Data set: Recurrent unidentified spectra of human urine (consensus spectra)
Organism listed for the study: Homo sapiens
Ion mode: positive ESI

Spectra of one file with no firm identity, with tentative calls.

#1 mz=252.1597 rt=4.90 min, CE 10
TOP (>70%): m/z 252.1597 [C14H22NO3+ precursor]
LOW (<10%): m/z 234.1492 [C14H20NO2+ (loss of H2O)]	234.0077	208.0056	228.9134	226.0386
Annotation: C14H22NO3+; most likely C14H21NO3 as [M+H]+. No structure assigned. Confidence 0.71.
Ranked candidates for C14H21NO3 [M+H]+: (2,3-dimethoxyphenyl)-piperidin-4-ylmethanol, COc1cccc(C(O)C2CCNCC2)c1OC 0.18 | not listed 0.82

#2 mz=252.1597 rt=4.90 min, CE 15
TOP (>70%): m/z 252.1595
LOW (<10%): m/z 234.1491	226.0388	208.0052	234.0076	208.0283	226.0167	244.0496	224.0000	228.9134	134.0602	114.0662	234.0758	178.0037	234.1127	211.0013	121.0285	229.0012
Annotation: Composition C14H22NO3+; not identified further. This scan alone may not settle the call.

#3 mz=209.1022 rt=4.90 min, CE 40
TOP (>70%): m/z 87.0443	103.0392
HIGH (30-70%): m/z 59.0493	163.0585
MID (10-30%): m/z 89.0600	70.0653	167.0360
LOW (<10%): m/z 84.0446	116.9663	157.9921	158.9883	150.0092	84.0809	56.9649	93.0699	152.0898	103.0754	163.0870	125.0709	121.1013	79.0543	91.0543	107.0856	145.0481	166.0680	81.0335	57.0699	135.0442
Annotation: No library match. Formula: undetermined. By mass alone: 125.0709 C6H9N2O+, 103.0754 C5H11O2+, 103.0392 C4H7O3+, 89.0600 C4H9O2+, 87.0443 C4H7O2+, 84.0809 C5H10N+, 84.0446 C4H6NO+, 70.0653 C4H8N+, 59.0493 C3H7O+.

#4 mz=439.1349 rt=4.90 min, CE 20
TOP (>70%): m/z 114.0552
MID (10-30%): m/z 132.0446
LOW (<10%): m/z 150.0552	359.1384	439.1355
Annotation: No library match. Tentative formulas, best first: C19H23N2O10+ (score 0.76, explains 75%). If right, neutral C19H22N2O10, [M+H]+. Assuming C19H23N2O10+: fragment formulas: 150.0552 C8H8NO2+, 132.0446 C8H6NO+, 114.0552 C5H8NO2+.

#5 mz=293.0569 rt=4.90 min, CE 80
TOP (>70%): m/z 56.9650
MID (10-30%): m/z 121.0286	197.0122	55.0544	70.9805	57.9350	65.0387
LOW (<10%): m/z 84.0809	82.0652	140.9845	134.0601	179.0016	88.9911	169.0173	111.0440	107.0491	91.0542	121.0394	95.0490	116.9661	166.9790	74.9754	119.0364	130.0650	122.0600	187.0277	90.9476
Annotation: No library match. Formula: undetermined. By mass alone: 121.0394 C6H5N2O+, 111.0440 C6H7O2+, 107.0491 C7H7O+, 95.0490 C6H7O+, 91.0542 C7H7+, 84.0809 C5H10N+, 82.0652 C5H8N+, 65.0387 C5H5+, 55.0544 C4H7+.

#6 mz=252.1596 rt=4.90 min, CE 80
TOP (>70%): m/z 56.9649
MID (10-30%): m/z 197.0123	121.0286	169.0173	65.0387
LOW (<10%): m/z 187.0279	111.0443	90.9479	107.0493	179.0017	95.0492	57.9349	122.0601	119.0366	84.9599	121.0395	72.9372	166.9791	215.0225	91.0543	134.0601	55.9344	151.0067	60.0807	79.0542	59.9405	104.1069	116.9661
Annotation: Composition C14H22NO3+; not identified further. This scan alone may not settle the call. Much of the strong signal is not assigned to this ion.

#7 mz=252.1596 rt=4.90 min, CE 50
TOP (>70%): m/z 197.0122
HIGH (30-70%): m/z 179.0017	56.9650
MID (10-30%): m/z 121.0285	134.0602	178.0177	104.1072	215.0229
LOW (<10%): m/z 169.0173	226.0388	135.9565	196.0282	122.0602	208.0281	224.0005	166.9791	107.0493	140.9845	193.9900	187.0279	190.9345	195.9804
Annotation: Composition C14H22NO3+; not identified further. This scan alone may not settle the call. Much of the strong signal is not assigned to this ion.

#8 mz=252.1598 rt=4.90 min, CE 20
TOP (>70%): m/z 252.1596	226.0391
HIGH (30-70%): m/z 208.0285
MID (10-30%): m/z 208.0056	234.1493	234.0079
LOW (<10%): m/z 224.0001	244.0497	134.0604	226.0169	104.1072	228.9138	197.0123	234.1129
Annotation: Composition C14H22NO3+; not identified further. This scan alone may not settle the call.

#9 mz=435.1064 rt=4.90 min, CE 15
TOP (>70%): m/z 435.1060 [C15H20N6NaO6S+ precursor]
LOW (<10%): m/z 415.0712	158.0440 [C5H5N5Na+]	300.0515 [C10H15NNaO6S+]	360.0467	282.0408 [C10H13NNaO5S+]	306.0636 [C10H13N5NaO3S+]	184.0040	178.0500 [C9H8NO3+]	240.0244	378.0564
Annotation: C15H20N6NaO6S+; most likely C15H20N6O6S as [M+Na]+. No structure assigned. Confidence 0.99.
Ranked candidates for C15H20N6O6S [M+Na]+: CC(=O)NC(CSCC1OC(n2cnc3c(N)ncnc32)C(O)C1O)C(=O)O (in silico) 0.12 | not listed 0.88

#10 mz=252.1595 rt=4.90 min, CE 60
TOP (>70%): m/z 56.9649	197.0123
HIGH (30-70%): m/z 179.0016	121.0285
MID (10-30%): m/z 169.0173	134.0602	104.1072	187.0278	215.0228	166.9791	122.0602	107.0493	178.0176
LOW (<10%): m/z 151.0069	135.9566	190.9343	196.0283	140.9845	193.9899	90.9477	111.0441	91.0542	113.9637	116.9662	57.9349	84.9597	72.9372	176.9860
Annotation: Composition C14H22NO3+; not identified further. This scan alone may not settle the call. Much of the strong signal is not assigned to this ion.

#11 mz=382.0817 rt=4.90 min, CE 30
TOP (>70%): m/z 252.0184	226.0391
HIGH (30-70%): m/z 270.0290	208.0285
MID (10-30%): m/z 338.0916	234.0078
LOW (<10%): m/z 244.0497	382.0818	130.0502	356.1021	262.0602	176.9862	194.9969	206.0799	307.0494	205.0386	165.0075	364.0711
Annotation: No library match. Formula: undetermined. Mass differences fit CO2 to 338.0916. By mass alone: 130.0502 C5H8NO3+.

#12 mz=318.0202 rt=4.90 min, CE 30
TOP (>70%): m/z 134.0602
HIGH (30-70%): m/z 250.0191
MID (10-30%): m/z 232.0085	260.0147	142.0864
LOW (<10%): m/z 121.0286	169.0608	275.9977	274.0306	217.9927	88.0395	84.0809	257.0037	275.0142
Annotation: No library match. Formula: undetermined.

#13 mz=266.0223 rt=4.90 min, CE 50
TOP (>70%): m/z 166.9791
HIGH (30-70%): m/z 121.0285
MID (10-30%): m/z 134.0602	107.0493	224.0005 [C7H9NNaO2P2+ (loss of CH2N2)]
LOW (<10%): m/z 184.9896 [C5H8NaO2P2+ (loss of C3H3N3)]	205.9898	122.0602	193.9901	138.9842
Annotation: Best ion formula, uncertain: C8H11N3NaO2P2+. Confidence 0.56.

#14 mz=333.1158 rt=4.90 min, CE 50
TOP (>70%): m/z 157.0836 [C6H14NaO3+]
MID (10-30%): m/z 85.0286 [C4H5O2+]	197.0121
LOW (<10%): m/z 134.0601	192.9968 [C3H6NaO8+]	121.0285 [C7H5O2+]	226.0390	179.0017	114.0661	70.0653	86.0318	208.0283	83.0491 [C5H7O+]	84.0807	204.9977	121.0648	56.9648
Annotation: Composition C12H22NaO9+; not identified further. This scan alone may not settle the call. Confidence 0.95.

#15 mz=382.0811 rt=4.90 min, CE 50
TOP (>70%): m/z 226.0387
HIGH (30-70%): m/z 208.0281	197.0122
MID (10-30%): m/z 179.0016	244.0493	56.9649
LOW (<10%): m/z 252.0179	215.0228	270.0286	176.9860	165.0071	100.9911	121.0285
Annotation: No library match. Tentative formulas, best first: C13H20NO10S+ (score 0.20, explains 84%). Mass differences fit C8H13NO5 to 179.0016.

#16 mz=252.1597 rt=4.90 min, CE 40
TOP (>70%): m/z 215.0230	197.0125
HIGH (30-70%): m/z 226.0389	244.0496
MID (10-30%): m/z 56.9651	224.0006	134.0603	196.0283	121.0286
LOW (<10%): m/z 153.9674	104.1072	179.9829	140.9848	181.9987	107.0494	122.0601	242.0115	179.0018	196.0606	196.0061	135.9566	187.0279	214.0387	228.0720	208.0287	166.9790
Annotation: Composition C14H22NO3+; not identified further. This scan alone may not settle the call. Much of the strong signal is not assigned to this ion.

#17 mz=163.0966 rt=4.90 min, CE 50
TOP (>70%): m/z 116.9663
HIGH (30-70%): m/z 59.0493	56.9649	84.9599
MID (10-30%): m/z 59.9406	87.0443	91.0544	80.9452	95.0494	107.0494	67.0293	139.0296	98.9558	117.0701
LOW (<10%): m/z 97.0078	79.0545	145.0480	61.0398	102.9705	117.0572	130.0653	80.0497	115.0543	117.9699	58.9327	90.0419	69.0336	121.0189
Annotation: Best ion formula, uncertain: C7H15O4+. Much of the strong signal is not assigned to this ion.

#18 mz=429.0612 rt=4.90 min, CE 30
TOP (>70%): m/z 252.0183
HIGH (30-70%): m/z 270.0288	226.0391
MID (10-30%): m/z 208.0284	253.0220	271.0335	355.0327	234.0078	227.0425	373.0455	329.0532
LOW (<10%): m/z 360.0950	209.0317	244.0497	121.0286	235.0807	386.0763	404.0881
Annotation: Reads as metal adduct ion. Confidence 0.57.

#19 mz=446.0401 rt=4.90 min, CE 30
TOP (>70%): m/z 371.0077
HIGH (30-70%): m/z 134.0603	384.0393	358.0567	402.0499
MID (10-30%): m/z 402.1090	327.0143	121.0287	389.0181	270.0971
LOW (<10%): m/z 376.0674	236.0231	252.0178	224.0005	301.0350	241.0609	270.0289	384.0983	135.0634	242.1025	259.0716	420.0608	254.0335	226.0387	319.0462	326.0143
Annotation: Reads as metal adduct ion. Confidence 0.56.
